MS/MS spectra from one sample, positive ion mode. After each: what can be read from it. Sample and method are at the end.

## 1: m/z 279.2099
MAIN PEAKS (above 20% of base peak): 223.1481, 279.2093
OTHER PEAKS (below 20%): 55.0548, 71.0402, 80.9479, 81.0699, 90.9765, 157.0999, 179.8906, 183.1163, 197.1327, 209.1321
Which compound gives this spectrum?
Best ion formula, uncertain: C21H27+. Another ion of the same compound would help confirm this. Confidence 0.90. Eluted at 198 s.
Assigned peaks: m/z 279.2093 C21H27+ (precursor); m/z 223.1481 C17H19+ loss of C4H8; m/z 209.1321 C16H17+ loss of C5H10; m/z 197.1327 C15H17+ loss of C6H10; m/z 183.1163 C14H15+ loss of C7H12; m/z 81.0699 C6H9+ loss of C15H18; m/z 55.0548 C4H7+

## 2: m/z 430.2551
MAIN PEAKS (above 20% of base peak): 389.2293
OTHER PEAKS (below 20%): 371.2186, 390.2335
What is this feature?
Best ion formula, uncertain: C23H37NNaO5+. Another ion of the same compound would help confirm this. Confidence 0.89. Eluted at 199 s.
Assigned peaks: m/z 389.2293 C21H34NaO5+ loss of C2H3N; m/z 371.2186 C21H32NaO4+ loss of C2H5NO

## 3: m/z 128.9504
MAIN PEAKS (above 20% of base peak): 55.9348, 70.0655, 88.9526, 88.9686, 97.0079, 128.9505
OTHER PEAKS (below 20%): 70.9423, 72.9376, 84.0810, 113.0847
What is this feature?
Reads as inorganic or metal-containing ion. Confidence 0.80. Eluted at 200 s.

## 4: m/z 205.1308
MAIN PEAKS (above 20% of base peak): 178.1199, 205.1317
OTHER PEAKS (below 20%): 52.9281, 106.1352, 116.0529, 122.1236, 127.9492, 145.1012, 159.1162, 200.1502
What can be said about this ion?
The ion is C10H18N2NaO+. This scan alone may not settle the call. Confidence 0.92. Eluted at 200 s.
Assigned peaks: m/z 205.1317 C10H18N2NaO+ (precursor); m/z 178.1199 C9H17NNaO+ loss of HCN

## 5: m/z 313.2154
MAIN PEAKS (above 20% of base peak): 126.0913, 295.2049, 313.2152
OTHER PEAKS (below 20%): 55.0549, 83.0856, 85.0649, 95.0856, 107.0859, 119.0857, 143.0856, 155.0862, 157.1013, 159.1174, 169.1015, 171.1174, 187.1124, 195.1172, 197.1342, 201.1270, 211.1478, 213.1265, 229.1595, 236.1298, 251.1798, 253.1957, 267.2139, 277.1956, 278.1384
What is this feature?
The ion is C21H29O2+. Confidence 1.00. Eluted at 200 s.
Assigned peaks: m/z 313.2152 C21H29O2+ (precursor); m/z 295.2049 C21H27O+ loss of H2O; m/z 277.1956 C21H25+ loss of 2 H2O; m/z 253.1957 C19H25+ loss of C2H4O2; m/z 251.1798 C19H23+ loss of C2H6O2; m/z 213.1265 C15H17O+ loss of C6H12O; m/z 211.1478 C16H19+ loss of C5H10O2; m/z 201.1270 C14H17O+ loss of C7H12O; m/z 195.1172 C15H15+ loss of C6H14O2; m/z 187.1124 C13H15O+ loss of C8H14O; m/z 171.1174 C13H15+ loss of C8H14O2; m/z 169.1015 C13H13+ loss of C8H16O2; m/z 159.1174 C12H15+ loss of C9H14O2; m/z 157.1013 C12H13+ loss of C9H16O2; m/z 155.0862 C12H11+ loss of C9H18O2; m/z 143.0856 C11H11+ loss of C10H18O2; m/z 119.0857 C9H11+ loss of C12H18O2; m/z 107.0859 C8H11+; m/z 95.0856 C7H11+; m/z 85.0649 C5H9O+; m/z 83.0856 C6H11+; m/z 55.0549 C4H7+

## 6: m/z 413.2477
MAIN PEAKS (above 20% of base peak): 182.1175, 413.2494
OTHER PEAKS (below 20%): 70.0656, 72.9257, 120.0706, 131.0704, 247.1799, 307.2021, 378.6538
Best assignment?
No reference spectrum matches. No formula scored well. Fragments with one fitting formula: 131.0704 C6H11O3+, 70.0656 C4H8N+. Eluted at 203 s.

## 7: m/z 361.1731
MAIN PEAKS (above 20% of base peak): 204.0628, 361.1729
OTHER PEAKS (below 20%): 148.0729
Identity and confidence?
Best ion formula, uncertain: C17H26N2NaO5+. Confidence 0.53. Eluted at 204 s.
Assigned peaks: m/z 361.1729 C17H26N2NaO5+ (precursor); m/z 204.0628 C9H11NNaO3+ loss of C8H15NO2; m/z 148.0729 C7H11NNaO+

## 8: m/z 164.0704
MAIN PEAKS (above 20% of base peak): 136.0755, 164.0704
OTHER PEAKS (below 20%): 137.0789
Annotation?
The ion is C9H10NO2+. This scan alone may not settle the call. Confidence 0.97. Eluted at 205 s.
Assigned peaks: m/z 164.0704 C9H10NO2+ (precursor); m/z 136.0755 C8H10NO+ loss of CO

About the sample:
Species: Rattus
Instrument: Q Exactive
Study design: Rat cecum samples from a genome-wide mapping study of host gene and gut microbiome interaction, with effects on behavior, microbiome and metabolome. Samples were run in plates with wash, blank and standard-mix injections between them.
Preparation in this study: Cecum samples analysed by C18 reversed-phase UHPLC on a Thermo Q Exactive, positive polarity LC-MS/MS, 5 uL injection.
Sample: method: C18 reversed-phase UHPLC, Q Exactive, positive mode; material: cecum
Project: SEED - Rat Cecum
Repository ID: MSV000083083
